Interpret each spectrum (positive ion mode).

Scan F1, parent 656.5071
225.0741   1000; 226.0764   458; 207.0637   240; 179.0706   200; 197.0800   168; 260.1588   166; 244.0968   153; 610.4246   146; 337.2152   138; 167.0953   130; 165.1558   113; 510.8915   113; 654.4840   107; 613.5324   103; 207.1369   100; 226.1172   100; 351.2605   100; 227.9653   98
Likely formula C37H66O8 ([M+NH4]+, ion C37H70NO8+). A better scan would help confirm this. RT 12.1 min.
Annotated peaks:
- 337.2152: C23H29O2+
- 244.0968: C14H14NO3+
- 225.0741: C11H13O5+
- 207.1369: C13H19O2+
- 207.0637: C11H11O4+
- 197.0800: C10H13O4+
- 179.0706: C10H11O3+

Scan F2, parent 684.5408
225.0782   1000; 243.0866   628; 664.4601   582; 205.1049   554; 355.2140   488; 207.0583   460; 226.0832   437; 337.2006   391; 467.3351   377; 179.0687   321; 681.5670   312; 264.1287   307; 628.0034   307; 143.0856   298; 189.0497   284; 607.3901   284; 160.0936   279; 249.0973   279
Fragments with one fitting formula: 143.0856 C11H11+. No formula scored well. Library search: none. RT 12.2 min.

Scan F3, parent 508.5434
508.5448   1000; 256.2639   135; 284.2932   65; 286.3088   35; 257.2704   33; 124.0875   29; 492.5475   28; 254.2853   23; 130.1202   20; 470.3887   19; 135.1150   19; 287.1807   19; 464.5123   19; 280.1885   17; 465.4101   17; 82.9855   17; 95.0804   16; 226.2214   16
Tentative composition C34H70NO+. A better scan would help confirm this. RT 12.4 min.

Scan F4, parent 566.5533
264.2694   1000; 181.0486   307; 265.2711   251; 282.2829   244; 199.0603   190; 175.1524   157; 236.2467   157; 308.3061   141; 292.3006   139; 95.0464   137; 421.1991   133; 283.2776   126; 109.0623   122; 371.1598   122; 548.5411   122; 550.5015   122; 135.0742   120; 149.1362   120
Probably Cer 36:1;O2, C36H71NO3, as [M+H]+. Much of the strong signal is not assigned to this ion. RT 12.5 min.

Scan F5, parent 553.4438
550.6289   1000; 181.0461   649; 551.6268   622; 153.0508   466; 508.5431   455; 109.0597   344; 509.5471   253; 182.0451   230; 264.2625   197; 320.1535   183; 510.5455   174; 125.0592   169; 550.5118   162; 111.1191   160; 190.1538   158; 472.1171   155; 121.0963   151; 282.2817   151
Tentative composition C33H61O6+. A better scan would help confirm this. Much of the strong signal is not assigned to this ion. RT 12.6 min.

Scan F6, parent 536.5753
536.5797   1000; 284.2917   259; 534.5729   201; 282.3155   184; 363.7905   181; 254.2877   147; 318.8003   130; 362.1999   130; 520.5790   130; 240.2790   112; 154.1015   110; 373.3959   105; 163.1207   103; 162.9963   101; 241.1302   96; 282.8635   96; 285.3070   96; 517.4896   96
Tentative composition C36H74NO+. RT 13.0 min.

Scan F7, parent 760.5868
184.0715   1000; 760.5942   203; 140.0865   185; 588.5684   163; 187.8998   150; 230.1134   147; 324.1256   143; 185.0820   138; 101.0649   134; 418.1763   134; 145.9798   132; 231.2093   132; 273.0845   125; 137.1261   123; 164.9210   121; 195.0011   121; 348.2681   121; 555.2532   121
The ion is C42H83NO8P+. RT 13.1 min.

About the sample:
Sample origin: Pseudomonas aeruginosa
Mass spectrometer: maXis
Study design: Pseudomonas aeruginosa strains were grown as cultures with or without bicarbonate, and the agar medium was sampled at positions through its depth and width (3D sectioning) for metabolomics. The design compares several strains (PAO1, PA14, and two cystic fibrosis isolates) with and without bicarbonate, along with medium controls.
Strain: PA14
Treatment: no bicarbonate (control)
Project: Bicarbonate and Pseudomonas 3D
